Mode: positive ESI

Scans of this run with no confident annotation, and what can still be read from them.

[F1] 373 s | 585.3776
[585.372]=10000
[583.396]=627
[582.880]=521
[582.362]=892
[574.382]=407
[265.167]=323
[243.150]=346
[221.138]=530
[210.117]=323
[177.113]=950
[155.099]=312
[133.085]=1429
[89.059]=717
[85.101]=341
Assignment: Best ion formula, uncertain: C33H54NaO7+. This scan alone may not settle the call.

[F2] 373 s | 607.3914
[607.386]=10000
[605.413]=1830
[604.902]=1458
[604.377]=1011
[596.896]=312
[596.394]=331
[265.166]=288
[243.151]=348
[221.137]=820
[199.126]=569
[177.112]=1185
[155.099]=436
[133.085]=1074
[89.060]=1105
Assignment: Low-mass fragments fit 89.060 C4H9O2+. Possible markers: 89.060 (polyethylene glycol unit). No formula scored well. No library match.

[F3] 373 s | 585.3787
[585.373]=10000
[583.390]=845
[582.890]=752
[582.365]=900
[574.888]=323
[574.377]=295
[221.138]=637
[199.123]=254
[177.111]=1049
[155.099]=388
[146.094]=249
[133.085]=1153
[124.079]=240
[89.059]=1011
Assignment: Best ion formula, uncertain: C33H54NaO7+. This scan alone may not settle the call.

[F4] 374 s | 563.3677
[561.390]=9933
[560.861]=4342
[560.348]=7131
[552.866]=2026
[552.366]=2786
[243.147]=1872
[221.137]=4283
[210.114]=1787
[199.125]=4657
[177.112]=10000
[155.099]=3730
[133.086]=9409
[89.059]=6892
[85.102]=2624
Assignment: Low-mass fragments fit 133.086 C6H13O3+, 89.059 C4H9O2+. Possible markers: 133.086 (polyethylene glycol unit), 89.059 (polyethylene glycol unit). No formula scored well. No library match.

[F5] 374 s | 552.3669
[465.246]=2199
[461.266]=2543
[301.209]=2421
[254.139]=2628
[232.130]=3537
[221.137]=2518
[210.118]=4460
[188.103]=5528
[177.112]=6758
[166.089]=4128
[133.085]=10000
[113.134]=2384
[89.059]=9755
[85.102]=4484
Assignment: Low-mass fragments fit 89.059 C4H9O2+. Possible markers: 89.059 (polyethylene glycol unit). No formula scored well. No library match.

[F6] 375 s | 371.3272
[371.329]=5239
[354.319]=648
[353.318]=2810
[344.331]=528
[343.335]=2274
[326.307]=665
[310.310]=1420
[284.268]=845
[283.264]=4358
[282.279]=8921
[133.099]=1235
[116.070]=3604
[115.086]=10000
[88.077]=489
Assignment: Low-mass fragments fit 116.070 C5H10NO2+, 115.086 C5H11N2O+. No formula scored well. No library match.

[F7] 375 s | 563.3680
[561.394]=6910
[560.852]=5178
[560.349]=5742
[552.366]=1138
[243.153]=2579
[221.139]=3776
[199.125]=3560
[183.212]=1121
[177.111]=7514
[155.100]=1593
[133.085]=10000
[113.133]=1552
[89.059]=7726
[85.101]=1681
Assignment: Low-mass fragments fit 133.085 C6H13O3+, 89.059 C4H9O2+, 85.101 C6H13+. Possible markers: 133.085 (polyethylene glycol unit), 89.059 (polyethylene glycol unit). No formula scored well. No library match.

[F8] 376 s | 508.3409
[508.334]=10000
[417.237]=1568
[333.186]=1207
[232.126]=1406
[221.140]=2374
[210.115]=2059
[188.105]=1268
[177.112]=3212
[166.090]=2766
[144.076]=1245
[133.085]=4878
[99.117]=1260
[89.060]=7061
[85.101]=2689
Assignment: Low-mass fragments fit 144.076 C5H10N3O2+, 133.085 C6H13O3+, 99.117 C7H15+, 89.060 C4H9O2+, 85.101 C6H13+. Possible markers: 133.085 (polyethylene glycol unit), 89.060 (polyethylene glycol unit). No formula scored well. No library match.

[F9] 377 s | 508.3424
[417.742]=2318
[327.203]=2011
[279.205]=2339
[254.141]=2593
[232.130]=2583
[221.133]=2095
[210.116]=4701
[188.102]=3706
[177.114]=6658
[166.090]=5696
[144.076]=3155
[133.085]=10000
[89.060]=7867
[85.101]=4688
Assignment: Low-mass fragments fit 144.076 C5H10N3O2+, 133.085 C6H13O3+, 89.060 C4H9O2+, 85.101 C6H13+. Possible markers: 133.085 (polyethylene glycol unit), 89.060 (polyethylene glycol unit). No formula scored well. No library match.

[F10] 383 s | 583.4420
[583.442]=10000 (C30H63O10+ (precursor))
[415.254]=2137 (C18H39O10+)
[301.273]=2139 (C18H37O3+)
[265.164]=870 (C12H25O6+)
[257.248]=2927 (C16H33O2+)
[221.138]=1672 (C10H21O5+)
[213.222]=1180
[177.112]=4919 (C8H17O4+)
[169.195]=1065 (C12H25+)
[133.085]=6587 (C6H13O3+)
[117.091]=801 (C6H13O2+)
[99.116]=677 (C7H15+)
[89.060]=6616 (C4H9O2+)
[85.101]=1021 (C6H13+)
Assignment: [M+H]+ of C30H62O10; a weak lead is Polidocanol, CCCCCCCCCCCCOCCOCCOCCOCCOCCOCCOCCOCCOCCO or something close to it.
Structure candidates for C30H62O10 [M+H]+, most likely first: Polidocanol, CCCCCCCCCCCCOCCOCCOCCOCCOCCOCCOCCOCCOCCO 0.58; not listed 0.42

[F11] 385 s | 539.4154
[539.416]=10000 (C28H59O9+ (precursor))
[371.228]=2947 (C16H35O9+)
[327.200]=723 (C14H31O8+)
[301.273]=2207 (C18H37O3+)
[265.163]=885 (C12H25O6+)
[257.248]=2896
[221.138]=1743 (C10H21O5+)
[213.221]=1499 (C14H29O+)
[177.112]=5874 (C8H17O4+)
[169.195]=1307 (C12H25+)
[133.086]=9229 (C6H13O3+)
[117.090]=677 (C6H13O2+)
[89.060]=7803 (C4H9O2+)
[85.101]=1241 (C6H13+)
Assignment: [M+H]+ of C28H58O9; a weak lead is Octaethylene glycol monododecyl ether, CCCCCCCCCCCCOCCOCCOCCOCCOCCOCCOCCOCCO or something close to it.
Structure candidates for C28H58O9 [M+H]+, most likely first: Octaethylene glycol monododecyl ether, CCCCCCCCCCCCOCCOCCOCCOCCOCCOCCOCCOCCO 0.51; not listed 0.49

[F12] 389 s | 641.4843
[641.483]=10000 (C33H69O11+ (precursor))
[460.283]=907
[459.280]=3599 (C20H43O11+)
[315.290]=2007
[309.192]=747
[271.263]=1245 (C17H35O2+)
[221.137]=1866 (C10H21O5+)
[183.210]=1194 (C13H27+)
[177.112]=4736 (C8H17O4+)
[133.086]=6968 (C6H13O3+)
[117.090]=757 (C6H13O2+)
[113.133]=927 (C8H17+)
[89.060]=5161 (C4H9O2+)
[85.101]=1085 (C6H13+)
Assignment: [M+H]+ of C33H68O11; a weak lead is C13-Alcohol-10-ethoxylate, CCCCCCCCCCCCCOCCOCCOCCOCCOCCOCCOCCOCCOCCOCCO or something close to it.
Structure candidates for C33H68O11 [M+H]+, most likely first: C13-Alcohol-10-ethoxylate, CCCCCCCCCCCCCOCCOCCOCCOCCOCCOCCOCCOCCOCCOCCO 0.34; CC(C)CCCCCCCCCCOCCOCCOCCOCCOCCOCCOCCOCCOCCOCCO 0.03; not listed 0.63

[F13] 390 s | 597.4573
[597.457]=10000 (C31H65O10+ (precursor))
[416.257]=1003
[415.254]=4458 (C18H39O10+)
[371.227]=652 (C16H35O9+)
[315.288]=1355 (C19H39O3+)
[271.264]=981
[265.163]=648 (C12H25O6+)
[221.138]=1494 (C10H21O5+)
[183.211]=1514
[177.112]=4670 (C8H17O4+)
[133.086]=7207 (C6H13O3+)
[113.133]=798 (C8H17+)
[89.059]=5366 (C4H9O2+)
[85.101]=1260 (C6H13+)
Assignment: C31H65O10+; most likely C31H64O10 as [M+H]+. No structure assigned. Class: Organooxygen compounds.
Structure candidates for C31H64O10 [M+H]+, most likely first: CCCCCCCCCCCCCOCCOCCOCCOCCOCCOCCOCCOCCOCCO 0.35; CCCCCCCCCCC(C)COCCOCCOCCOCCOCCOCCOCCOCCOCCO 0.04; CC(C)CCCCCCCCCCOCCOCCOCCOCCOCCOCCOCCOCCOCCO 0.04; CCCCCCCC(CCCCC)OCCOCCOCCOCCOCCOCCOCCOCCOCCO 0.03; not listed 0.54

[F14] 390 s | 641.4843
[641.483]=10000 (C33H69O11+ (precursor))
[460.284]=907
[459.281]=3081
[315.289]=1355 (C19H39O3+)
[271.264]=1122
[265.165]=928 (C12H25O6+)
[221.138]=1731 (C10H21O5+)
[183.210]=938 (C13H27+)
[177.113]=3979
[133.086]=5684 (C6H13O3+)
[117.091]=539 (C6H13O2+)
[113.131]=731 (C8H17+)
[89.060]=4778 (C4H9O2+)
[85.101]=914 (C6H13+)
Assignment: [M+H]+ of C33H68O11; a weak lead is C13-Alcohol-10-ethoxylate, CCCCCCCCCCCCCOCCOCCOCCOCCOCCOCCOCCOCCOCCOCCO or something close to it.
Structure candidates for C33H68O11 [M+H]+, most likely first: C13-Alcohol-10-ethoxylate, CCCCCCCCCCCCCOCCOCCOCCOCCOCCOCCOCCOCCOCCOCCO 0.34; CC(C)CCCCCCCCCCOCCOCCOCCOCCOCCOCCOCCOCCOCCOCCO 0.03; not listed 0.63

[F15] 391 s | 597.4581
[597.457]=10000 (C31H65O10+ (precursor))
[416.258]=1290
[415.252]=5371 (C18H39O10+)
[327.202]=628
[315.290]=1543
[271.262]=1188 (C17H35O2+)
[265.164]=767 (C12H25O6+)
[221.138]=1787 (C10H21O5+)
[183.210]=1248 (C13H27+)
[177.112]=5156 (C8H17O4+)
[133.085]=6968 (C6H13O3+)
[99.117]=701 (C7H15+)
[89.060]=4912 (C4H9O2+)
[85.101]=786 (C6H13+)
Assignment: C31H65O10+; most likely C31H64O10 as [M+H]+. No structure assigned.
Structure candidates for C31H64O10 [M+H]+, most likely first: CCCCCCCCCCCCCOCCOCCOCCOCCOCCOCCOCCOCCOCCO 0.35; CCCCCCCCCCC(C)COCCOCCOCCOCCOCCOCCOCCOCCOCCO 0.04; CC(C)CCCCCCCCCCOCCOCCOCCOCCOCCOCCOCCOCCOCCO 0.04; CCCCCCCC(CCCCC)OCCOCCOCCOCCOCCOCCOCCOCCOCCO 0.03; not listed 0.54

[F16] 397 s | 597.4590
[597.458]=10000 (C31H65O10+ (precursor))
[416.256]=1704
[415.253]=7012 (C18H39O10+)
[371.227]=916 (C16H35O9+)
[315.290]=1796
[309.191]=818 (C14H29O7+)
[271.263]=1362 (C17H35O2+)
[265.163]=1031 (C12H25O6+)
[221.139]=2144 (C10H21O5+)
[183.211]=2615 (C13H27+)
[177.111]=6006 (C8H17O4+)
[133.085]=9038 (C6H13O3+)
[89.059]=6943 (C4H9O2+)
[85.102]=1274 (C6H13+)
Assignment: C31H65O10+; most likely C31H64O10 as [M+H]+. No structure assigned.
Structure candidates for C31H64O10 [M+H]+, most likely first: CCCCCCCCCCCCCOCCOCCOCCOCCOCCOCCOCCOCCOCCO 0.35; CCCCCCCCCCC(C)COCCOCCOCCOCCOCCOCCOCCOCCOCCO 0.04; CC(C)CCCCCCCCCCOCCOCCOCCOCCOCCOCCOCCOCCOCCO 0.04; CCCCCCCC(CCCCC)OCCOCCOCCOCCOCCOCCOCCOCCOCCO 0.03; not listed 0.54

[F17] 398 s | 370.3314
[370.330]=10000 (C22H44NO3+ (precursor))
[368.330]=814
[353.326]=414
[352.320]=529 (C22H42NO2+ (loss of H2O))
[327.305]=439
[310.280]=634
[309.279]=2979 (C20H37O2+ (loss of C2H7NO))
[131.081]=5249
[130.097]=499
[114.055]=4641 (C5H8NO2+)
[113.072]=878
[107.089]=544
[106.086]=9819 (C4H12NO2+)
[88.076]=2001 (C4H10NO+)
Assignment: Tentatively the lipid FA 18:1 amide of diethanolamine (C22H43NO3, [M+H]+).

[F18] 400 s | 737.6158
[735.486]=426
[371.317]=305
[370.314]=2803
[369.311]=10000 (C21H41N2O3+)
[132.085]=207
[131.081]=3999 (C5H11N2O2+)
[114.054]=1033 (C5H8NO2+)
Assignment: Best ion formula, uncertain: C42H81N4O6+.

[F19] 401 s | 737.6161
[735.486]=440
[371.317]=315
[370.314]=2671
[369.311]=10000 (C21H41N2O3+)
[132.084]=235
[131.081]=4185 (C5H11N2O2+)
[114.054]=1050 (C5H8NO2+)
Assignment: Best ion formula, uncertain: C42H81N4O6+.

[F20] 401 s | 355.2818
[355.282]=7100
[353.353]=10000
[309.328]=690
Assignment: Composition C19H40NaO4+; not identified further. Another ion of the same compound would help confirm this. Much of the strong signal is not assigned to this ion.

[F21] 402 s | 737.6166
[735.488]=428
[371.317]=260
[370.315]=2532
[369.312]=10000 (C24H39N3+•)
[131.081]=2922 (C5H11N2O2+)
[114.055]=767 (C5H8NO2+)
Assignment: Best ion formula, uncertain: C42H81N4O6+.

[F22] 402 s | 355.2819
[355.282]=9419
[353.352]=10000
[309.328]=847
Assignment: Composition C19H40NaO4+; not identified further. Another ion of the same compound would help confirm this.

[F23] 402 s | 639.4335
[639.433]=10000 (C33H59N4O8+ (precursor))
[636.412]=1112
[612.442]=957
[611.433]=1604
[459.280]=2224 (C21H39N4O7+)
[327.227]=2012 (C17H31N2O4+)
[315.296]=809
[299.232]=1335 (C16H31N2O3+)
[285.215]=1014
[221.137]=798
[177.112]=2375
[133.084]=2228
[100.111]=1370 (C6H14N+)
[89.061]=2239
Assignment: C33H59N4O8+; most likely C33H58N4O8 as [M+H]+. No structure assigned. Class: Peptidomimetics. This scan alone may not settle the call.
Structure candidates for C33H58N4O8 [M+H]+, most likely first: Sporidesmolide-I, CC(C)CC1N=C(O)C(C(C)C)N=C(O)C(C(C)C)OC(=O)C(CC(C)C)N(C)C(=O)C(C(C)C)N=C(O)C(C(C)C)OC1=O 0.18; CC(C)CC1NC(=O)C(C(C)C)NC(=O)CC(C)COC(=O)C(CC(C)C)N(C)C(=O)C(C(C)C)NC(=O)C(C(C)C)OC1=O 0.10; not listed 0.72

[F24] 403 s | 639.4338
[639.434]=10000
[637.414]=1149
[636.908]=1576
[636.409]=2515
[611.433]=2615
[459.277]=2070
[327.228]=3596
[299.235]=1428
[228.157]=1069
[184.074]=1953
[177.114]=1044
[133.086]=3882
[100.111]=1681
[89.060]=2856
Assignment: Low-mass fragments fit 133.086 C6H13O3+, 100.111 C6H14N+. Possible markers: 133.086 (polyethylene glycol unit). No formula scored well. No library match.

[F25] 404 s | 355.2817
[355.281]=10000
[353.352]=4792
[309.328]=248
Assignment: Composition C19H40NaO4+; not identified further. Another ion of the same compound would help confirm this.

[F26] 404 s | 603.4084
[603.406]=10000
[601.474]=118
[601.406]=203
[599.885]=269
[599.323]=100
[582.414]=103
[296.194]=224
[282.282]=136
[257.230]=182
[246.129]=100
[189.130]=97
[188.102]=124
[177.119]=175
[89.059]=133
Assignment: Best ion formula, uncertain: C30H60NaO10+. Another ion of the same compound would help confirm this.

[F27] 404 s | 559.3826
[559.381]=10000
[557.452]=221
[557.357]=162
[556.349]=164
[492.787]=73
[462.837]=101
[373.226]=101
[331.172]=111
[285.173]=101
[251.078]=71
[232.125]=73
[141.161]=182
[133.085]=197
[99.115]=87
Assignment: Best ion formula, uncertain: C28H56NaO9+. This scan alone may not settle the call.

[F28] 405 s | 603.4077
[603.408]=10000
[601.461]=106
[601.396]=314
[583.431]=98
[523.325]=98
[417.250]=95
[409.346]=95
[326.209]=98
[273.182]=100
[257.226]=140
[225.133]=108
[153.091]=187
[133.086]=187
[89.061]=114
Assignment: Composition C30H60NaO10+; not identified further. Another ion of the same compound would help confirm this.

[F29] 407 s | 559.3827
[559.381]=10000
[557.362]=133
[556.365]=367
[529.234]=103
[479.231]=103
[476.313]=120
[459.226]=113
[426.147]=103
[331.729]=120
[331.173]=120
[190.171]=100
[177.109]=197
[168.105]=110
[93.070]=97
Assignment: Best ion formula, uncertain: C28H56NaO9+. This scan alone may not settle the call.
